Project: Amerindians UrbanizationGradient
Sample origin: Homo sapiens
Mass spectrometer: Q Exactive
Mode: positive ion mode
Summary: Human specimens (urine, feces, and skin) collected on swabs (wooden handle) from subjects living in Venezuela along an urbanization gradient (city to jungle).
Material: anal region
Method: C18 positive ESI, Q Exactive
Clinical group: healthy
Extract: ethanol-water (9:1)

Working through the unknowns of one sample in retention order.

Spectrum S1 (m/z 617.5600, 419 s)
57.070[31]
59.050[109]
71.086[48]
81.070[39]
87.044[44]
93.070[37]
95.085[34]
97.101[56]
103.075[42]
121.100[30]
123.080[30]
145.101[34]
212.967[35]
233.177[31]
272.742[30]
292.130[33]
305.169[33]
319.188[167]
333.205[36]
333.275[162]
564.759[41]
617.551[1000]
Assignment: Small ions: 145.101 C11H13+, 97.101 C7H13+, 95.085 C7H11+, 93.070 C7H9+, 87.044 C4H7O2+, 81.070 C6H9+, 71.086 C5H11+, 59.050 C3H7O+, 57.070 C4H9+. Formula: undetermined. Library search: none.

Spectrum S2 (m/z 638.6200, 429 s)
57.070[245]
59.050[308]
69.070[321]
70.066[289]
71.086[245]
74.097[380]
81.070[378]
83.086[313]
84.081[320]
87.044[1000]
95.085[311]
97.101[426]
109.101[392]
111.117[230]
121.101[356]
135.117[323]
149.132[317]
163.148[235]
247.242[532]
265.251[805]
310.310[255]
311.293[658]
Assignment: Small ions: 163.148 C12H19+, 149.132 C11H17+, 135.117 C10H15+, 111.117 C8H15+, 109.101 C8H13+, 97.101 C7H13+, 95.085 C7H11+, 87.044 C4H7O2+, 84.081 C5H10N+, 83.086 C6H11+, 81.070 C6H9+, 74.097 C4H12N+, 71.086 C5H11+, 70.066 C4H8N+, 69.070 C5H9+, 59.050 C3H7O+, 57.070 C4H9+. Often a marker: 84.081 (lysine or pipecolate immonium), 70.066 (proline immonium); isomers are possible. Formula: undetermined. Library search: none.

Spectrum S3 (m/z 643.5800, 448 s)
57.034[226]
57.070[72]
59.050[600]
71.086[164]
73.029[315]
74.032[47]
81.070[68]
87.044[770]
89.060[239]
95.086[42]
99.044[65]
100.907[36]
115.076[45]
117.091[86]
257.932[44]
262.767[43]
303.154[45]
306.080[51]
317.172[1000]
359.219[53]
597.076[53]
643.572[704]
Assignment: Small ions: 89.060 C4H9O2+, 87.044 C4H7O2+, 81.070 C6H9+, 73.029 C3H5O2+, 71.086 C5H11+, 59.050 C3H7O+, 57.070 C4H9+, 57.034 C3H5O+. Often a marker: 89.060 (polyethylene glycol unit); isomers are possible. Formula: undetermined. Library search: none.
